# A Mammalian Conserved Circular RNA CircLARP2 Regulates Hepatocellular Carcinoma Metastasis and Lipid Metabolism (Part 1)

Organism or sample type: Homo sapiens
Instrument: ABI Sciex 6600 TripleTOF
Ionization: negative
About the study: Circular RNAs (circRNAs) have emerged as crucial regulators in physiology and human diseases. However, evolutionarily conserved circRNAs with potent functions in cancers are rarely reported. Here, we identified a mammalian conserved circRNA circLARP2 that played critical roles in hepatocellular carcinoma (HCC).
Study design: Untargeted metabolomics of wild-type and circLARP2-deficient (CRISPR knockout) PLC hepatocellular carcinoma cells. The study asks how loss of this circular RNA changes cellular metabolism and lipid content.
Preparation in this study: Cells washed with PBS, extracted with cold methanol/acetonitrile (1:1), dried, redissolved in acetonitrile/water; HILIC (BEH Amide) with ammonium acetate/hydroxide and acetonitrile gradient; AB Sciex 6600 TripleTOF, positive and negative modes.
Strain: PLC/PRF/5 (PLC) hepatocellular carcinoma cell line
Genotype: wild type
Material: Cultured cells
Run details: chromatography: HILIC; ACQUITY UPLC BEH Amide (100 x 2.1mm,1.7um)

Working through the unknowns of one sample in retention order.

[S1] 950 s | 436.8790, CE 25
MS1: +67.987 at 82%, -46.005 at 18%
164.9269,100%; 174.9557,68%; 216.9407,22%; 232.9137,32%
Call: Likely inorganic or metal-containing ion.

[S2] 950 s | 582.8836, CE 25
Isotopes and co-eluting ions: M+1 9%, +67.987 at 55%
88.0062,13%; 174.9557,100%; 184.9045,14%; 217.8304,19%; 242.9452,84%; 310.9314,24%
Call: Likely inorganic or metal-containing ion.

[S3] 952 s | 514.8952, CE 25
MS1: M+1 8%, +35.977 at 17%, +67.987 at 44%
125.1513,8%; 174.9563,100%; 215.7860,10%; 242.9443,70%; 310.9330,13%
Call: Likely inorganic or metal-containing ion.

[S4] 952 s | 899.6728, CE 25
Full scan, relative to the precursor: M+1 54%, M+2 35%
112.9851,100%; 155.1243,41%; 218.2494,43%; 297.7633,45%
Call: The ion is C59H92ClO4-. Another ion of the same compound would help confirm this. Some main peaks are unassigned, so the spectrum may be mixed.

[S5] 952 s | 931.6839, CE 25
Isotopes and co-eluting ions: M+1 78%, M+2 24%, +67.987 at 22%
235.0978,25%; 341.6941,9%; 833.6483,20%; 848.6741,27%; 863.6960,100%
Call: Ion formula probably C60H92NaO6-. Another ion of the same compound would help confirm this.
Peak formulas, by exact mass: 863.6960 = C59H91O4- (CHNaO2 lost); 848.6741 = C58H88O4-•; 235.0978 = C13H15O4-

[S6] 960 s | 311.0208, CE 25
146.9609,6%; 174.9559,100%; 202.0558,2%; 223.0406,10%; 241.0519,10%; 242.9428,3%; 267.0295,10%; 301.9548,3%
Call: Likely inorganic or metal-containing ion. The spectrum may be mixed.

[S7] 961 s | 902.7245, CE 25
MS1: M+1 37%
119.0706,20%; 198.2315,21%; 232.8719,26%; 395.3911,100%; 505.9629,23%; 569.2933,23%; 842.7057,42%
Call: Ion formula probably C51H101NO9P-.
Peak formulas, by exact mass: 842.7057 = C49H97NO7P- (C2H4O2 lost); 395.3911 = C26H51O2-

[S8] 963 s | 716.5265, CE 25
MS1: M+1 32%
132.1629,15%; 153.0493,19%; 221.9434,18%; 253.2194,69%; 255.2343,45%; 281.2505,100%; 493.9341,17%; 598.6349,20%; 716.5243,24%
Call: Ion C39H75NO8P-, likely [M-H]- of C39H76NO8P; structure open.

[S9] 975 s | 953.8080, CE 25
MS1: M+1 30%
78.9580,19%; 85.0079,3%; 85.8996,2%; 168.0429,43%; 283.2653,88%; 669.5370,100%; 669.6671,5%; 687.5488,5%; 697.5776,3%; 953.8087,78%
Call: Ion formula probably C56H110N2O7P-. Another ion of the same compound would help confirm this.
Peak formulas, by exact mass: 953.8087 = precursor; 687.5488 = C38H76N2O6P-; 669.6671 = C45H85N2O-; 669.5370 = C38H74N2O5P-; 283.2653 = C18H35O2-; 168.0429 = C4H11NO4P-

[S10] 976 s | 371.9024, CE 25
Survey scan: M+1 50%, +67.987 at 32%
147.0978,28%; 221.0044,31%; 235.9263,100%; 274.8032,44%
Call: Likely inorganic or metal-containing ion.

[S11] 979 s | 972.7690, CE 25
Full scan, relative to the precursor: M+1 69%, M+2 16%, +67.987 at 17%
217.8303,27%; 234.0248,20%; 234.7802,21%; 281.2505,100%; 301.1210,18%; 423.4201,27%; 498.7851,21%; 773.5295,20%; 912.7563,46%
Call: The ion is C55H107NO10P-. A better scan would help confirm this.

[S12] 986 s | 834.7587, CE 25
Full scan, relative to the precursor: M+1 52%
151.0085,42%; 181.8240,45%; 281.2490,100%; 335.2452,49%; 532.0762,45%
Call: Ion formula probably C52H100NO6-.
Peak formulas, by exact mass: 335.2452 = C17H35O6-; 281.2490 = C18H33O2-

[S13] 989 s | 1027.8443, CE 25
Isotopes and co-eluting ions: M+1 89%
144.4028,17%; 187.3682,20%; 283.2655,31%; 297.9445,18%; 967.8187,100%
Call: Ion formula probably C60H115O12-.
Peak formulas, by exact mass: 967.8187 = C58H111O10- (C2H4O2 lost); 283.2655 = C18H35O2-

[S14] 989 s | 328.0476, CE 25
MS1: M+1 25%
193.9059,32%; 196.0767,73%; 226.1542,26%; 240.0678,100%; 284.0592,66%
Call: Ion C16H10NO7-, likely [M-H]- of C16H11NO7; structure open. A better scan would help confirm this.
Ranked candidates for C16H11NO7 [M-H]-: 5-[(4-carboxybenzoyl)amino]benzene-1,3-dicarboxylic acid, O=C(O)c1ccc(C(=O)Nc2cc(C(=O)O)cc(C(=O)O)c2)cc1, p=18%; 5-[(2-carboxybenzoyl)amino]benzene-1,3-dicarboxylic acid, O=C(O)c1cc(NC(=O)c2ccccc2C(=O)O)cc(C(=O)O)c1, p=6%; none of these, p=76%
Peak formulas, by exact mass: 240.0678 = C14H10NO3- (C2O4 lost); 196.0767 = C13H10NO-

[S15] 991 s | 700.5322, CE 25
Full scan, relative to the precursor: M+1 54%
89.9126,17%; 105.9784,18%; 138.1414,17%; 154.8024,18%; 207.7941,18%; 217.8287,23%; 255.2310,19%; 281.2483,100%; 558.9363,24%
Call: Ion formula probably C39H75NO7P-. A better scan would help confirm this.

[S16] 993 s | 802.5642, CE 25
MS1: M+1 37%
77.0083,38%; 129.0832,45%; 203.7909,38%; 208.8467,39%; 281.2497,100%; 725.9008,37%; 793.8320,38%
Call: Ion C43H81NO10P-, likely [M-H]- of C43H82NO10P; structure open. Some main peaks are unassigned, so the spectrum may be mixed.
